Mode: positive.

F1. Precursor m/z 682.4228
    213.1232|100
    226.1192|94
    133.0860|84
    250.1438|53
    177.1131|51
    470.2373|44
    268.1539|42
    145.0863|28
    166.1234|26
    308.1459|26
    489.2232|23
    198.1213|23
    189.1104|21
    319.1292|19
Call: Ion formula probably C29H64NO16+. This scan alone may not settle the call. Retention 241 s.

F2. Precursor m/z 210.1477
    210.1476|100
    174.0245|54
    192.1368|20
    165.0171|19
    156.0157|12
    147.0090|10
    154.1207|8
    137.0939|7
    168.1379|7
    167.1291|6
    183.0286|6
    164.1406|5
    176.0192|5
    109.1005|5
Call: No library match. No formula scored well. Mass differences fit H2O to 192.1368, C2H2O to 168.1379. By mass alone: 109.1005 C8H13+. Retention 300 s.

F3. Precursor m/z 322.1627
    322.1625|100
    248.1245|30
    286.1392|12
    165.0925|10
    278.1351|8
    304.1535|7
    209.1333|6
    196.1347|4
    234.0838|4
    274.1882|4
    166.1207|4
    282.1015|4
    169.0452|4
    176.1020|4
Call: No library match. No formula scored well. Retention 279 s.

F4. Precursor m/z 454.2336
    204.1008|100 = C12H14NO2+
    147.0438|80 = C9H7O2+
    163.0385|74 = C9H7O3+
    308.1967|60 = C16H26N3O3+
    277.0461|58
    437.2107|40
    454.2348|38 = C25H32N3O5+ precursor
    234.1110|27 = C13H16NO3+
    205.1036|26
    146.1633|23
    148.0449|23
    278.0498|23
    292.2005|22 = C16H26N3O2+
    255.0624|18 = C13H9N3O3+•
Call: Likely formula C25H31N3O5 ([M+H]+, ion C25H32N3O5+). Retention 238 s.

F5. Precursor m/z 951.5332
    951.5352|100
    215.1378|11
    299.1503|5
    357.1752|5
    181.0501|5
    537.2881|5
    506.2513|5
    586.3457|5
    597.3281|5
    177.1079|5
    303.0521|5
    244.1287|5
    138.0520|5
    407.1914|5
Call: Ion formula probably C41H84NaO22+. This ion alone may not settle the call. Retention 276 s.

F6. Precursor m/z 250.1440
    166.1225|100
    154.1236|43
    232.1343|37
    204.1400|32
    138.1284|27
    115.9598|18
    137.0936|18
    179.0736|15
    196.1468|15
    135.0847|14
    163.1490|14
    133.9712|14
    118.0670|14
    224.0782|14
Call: Ion formula probably C14H20NO3+. Retention 253 s.

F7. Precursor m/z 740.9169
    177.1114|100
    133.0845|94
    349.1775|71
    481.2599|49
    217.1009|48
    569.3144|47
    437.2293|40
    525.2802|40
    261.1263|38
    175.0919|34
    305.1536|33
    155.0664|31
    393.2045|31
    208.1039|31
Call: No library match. No formula scored well. Retention 306 s.

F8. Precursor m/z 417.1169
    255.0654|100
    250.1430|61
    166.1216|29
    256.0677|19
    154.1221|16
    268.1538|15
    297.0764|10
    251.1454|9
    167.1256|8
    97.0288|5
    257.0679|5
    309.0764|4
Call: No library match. No formula scored well. Mass differences fit C6H10O5 to 255.0654. By mass alone: 97.0288 C5H5O2+. Retention 236 s.

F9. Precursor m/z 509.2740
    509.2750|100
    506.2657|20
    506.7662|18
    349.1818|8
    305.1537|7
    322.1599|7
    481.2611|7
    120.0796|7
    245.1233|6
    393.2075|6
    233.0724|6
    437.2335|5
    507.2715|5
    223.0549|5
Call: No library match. No formula scored well. By mass alone: 120.0796 C8H10N+. Often a marker: 120.0796 (phenylalanine immonium); isomers are possible. Retention 280 s.

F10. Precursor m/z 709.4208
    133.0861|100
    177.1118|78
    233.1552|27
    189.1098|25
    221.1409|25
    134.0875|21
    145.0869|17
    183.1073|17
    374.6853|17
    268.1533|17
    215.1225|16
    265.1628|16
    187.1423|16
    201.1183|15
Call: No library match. No formula scored well. By mass alone: 133.0861 C6H13O3+. Often a marker: 133.0861 (polyethylene glycol unit); isomers are possible. Retention 247 s.

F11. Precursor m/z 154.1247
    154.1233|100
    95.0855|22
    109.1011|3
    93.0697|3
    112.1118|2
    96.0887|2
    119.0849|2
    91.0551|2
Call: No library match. No formula scored well. Retention 259 s.

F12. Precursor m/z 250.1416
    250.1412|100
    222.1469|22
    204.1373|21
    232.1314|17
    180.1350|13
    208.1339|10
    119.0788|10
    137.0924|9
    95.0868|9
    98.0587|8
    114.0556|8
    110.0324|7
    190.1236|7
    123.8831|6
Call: Ion formula probably C12H21NNaO3+. Retention 308 s.

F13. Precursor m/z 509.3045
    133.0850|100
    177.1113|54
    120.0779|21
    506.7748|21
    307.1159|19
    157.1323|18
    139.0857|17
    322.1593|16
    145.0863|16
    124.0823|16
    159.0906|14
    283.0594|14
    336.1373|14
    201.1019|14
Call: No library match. No formula scored well. By mass alone: 159.0906 C10H11N2+, 145.0863 C7H13O3+. Retention 283 s.

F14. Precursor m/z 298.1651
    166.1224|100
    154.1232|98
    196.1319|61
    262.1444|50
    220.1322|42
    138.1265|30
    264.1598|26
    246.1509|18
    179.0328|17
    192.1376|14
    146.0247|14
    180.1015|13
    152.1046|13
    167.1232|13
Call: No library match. No formula scored well. Mass differences fit 2 H2O to 262.1444, C5H8O4 to 166.1224. By mass alone: 166.1224 C10H16NO+, 138.1265 C9H16N+. Retention 248 s.

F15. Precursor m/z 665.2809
    474.1640|100 = C26H24N3O6+
    615.2429|100 = C33H35N4O8+ loss of CH6O2
    475.1719|85
    313.1169|58 = C17H17N2O4+
    204.0655|56 = C11H10NO3+
    303.1350|55 = C19H17N3O+•
    616.2451|50
    319.1256|50
    301.1198|47
    476.1765|37
    140.0702|34 = C7H10NO2+
    345.1452|33 = C18H21N2O5+
    285.1196|31 = C11H17N4O5+
    416.1577|25 = C24H22N3O4+
Call: Ion formula probably C34H41N4O10+. Retention 287 s.

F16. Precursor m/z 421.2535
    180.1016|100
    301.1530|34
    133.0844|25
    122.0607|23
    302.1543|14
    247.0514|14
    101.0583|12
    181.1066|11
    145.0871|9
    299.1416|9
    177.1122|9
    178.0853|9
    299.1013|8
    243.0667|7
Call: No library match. No formula scored well. Retention 266 s.

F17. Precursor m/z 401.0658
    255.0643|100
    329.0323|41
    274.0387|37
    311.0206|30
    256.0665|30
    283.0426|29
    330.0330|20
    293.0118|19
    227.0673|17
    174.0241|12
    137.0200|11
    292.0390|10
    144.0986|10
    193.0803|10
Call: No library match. No formula scored well. Retention 301 s.

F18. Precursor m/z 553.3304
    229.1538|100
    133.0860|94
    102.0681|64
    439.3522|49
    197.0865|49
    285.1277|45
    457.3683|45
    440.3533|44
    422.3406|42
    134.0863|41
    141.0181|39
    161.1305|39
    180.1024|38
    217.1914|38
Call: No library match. No formula scored well. By mass alone: 133.0860 C6H13O3+. Often a marker: 133.0860 (polyethylene glycol unit); isomers are possible. Retention 291 s.

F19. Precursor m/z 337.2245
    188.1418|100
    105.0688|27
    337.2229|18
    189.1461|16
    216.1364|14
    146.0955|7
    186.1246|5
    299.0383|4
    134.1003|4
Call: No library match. No formula scored well. By mass alone: 146.0955 C10H12N+, 105.0688 C8H9+. Retention 306 s.

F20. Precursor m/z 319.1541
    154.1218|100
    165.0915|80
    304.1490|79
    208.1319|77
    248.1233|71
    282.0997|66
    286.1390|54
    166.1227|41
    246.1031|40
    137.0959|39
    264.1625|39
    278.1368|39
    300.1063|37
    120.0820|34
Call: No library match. No formula scored well. By mass alone: 166.1227 C10H16NO+, 137.0959 C9H13O+. Retention 279 s.

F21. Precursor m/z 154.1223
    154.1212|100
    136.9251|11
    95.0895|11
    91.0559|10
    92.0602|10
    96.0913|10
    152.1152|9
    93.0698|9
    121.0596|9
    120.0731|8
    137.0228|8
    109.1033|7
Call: Ion formula probably C9H16NO+. Retention 292 s.

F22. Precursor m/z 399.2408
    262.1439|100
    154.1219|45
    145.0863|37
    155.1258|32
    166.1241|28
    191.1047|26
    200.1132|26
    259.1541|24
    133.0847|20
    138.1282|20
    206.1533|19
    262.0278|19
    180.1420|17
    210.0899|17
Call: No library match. No formula scored well. By mass alone: 145.0863 C7H13O3+, 138.1282 C9H16N+. Retention 260 s.

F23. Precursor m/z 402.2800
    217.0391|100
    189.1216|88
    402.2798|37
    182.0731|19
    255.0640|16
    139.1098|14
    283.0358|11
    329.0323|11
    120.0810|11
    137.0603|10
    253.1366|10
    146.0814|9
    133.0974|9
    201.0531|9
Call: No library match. No formula scored well. By mass alone: 146.0814 C6H12NO3+, 120.0810 C8H10N+. Retention 305 s.

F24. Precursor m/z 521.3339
    199.1807|100 = C11H23N2O+
    227.1751|61 = C12H23N2O2+
    295.1638|31 = C15H23N2O4+
    200.1834|20
    133.0864|18
    180.1055|17
    182.0792|16 = C7H10N4O2+•
    120.0828|15
    228.1714|14
    153.0542|12 = C8H9O3+
    161.1029|11 = C5H13N4O2+
    216.1282|11
    166.0897|9
    159.1140|9
Call: Ion formula probably C27H45N4O6+. Retention 273 s.

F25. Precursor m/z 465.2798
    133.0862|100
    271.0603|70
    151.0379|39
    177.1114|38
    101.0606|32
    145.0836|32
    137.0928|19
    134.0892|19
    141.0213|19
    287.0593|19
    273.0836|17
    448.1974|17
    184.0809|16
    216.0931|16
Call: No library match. No formula scored well. By mass alone: 133.0862 C6H13O3+. Often a marker: 133.0862 (polyethylene glycol unit); isomers are possible. Retention 275 s.

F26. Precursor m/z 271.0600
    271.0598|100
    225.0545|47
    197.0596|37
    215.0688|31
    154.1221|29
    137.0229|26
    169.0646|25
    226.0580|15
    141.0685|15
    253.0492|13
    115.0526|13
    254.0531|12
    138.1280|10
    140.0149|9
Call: The ion is C15H11O5+. Retention 267 s.

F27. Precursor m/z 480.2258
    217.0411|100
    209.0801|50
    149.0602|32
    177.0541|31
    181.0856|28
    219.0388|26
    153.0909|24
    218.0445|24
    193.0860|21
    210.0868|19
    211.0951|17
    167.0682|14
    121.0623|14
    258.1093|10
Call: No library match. No formula scored well. Retention 236 s.

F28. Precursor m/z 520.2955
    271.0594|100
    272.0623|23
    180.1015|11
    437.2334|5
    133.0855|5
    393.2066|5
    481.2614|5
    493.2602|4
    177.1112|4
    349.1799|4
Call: Ion formula probably C21H46NO13+. This spectrum alone may not be enough to confirm it. Retention 283 s.

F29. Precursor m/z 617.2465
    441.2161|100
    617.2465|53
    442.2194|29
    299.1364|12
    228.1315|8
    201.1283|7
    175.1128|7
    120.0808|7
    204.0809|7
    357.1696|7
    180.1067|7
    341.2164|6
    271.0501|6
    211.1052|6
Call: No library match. No formula scored well. Mass differences fit C6H8O6 to 441.2161. By mass alone: 120.0808 C8H10N+. Retention 295 s.

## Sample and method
Listed for the study as a whole: Homo sapiens, Rattus norvegicus
Instrument: maXis
Preparation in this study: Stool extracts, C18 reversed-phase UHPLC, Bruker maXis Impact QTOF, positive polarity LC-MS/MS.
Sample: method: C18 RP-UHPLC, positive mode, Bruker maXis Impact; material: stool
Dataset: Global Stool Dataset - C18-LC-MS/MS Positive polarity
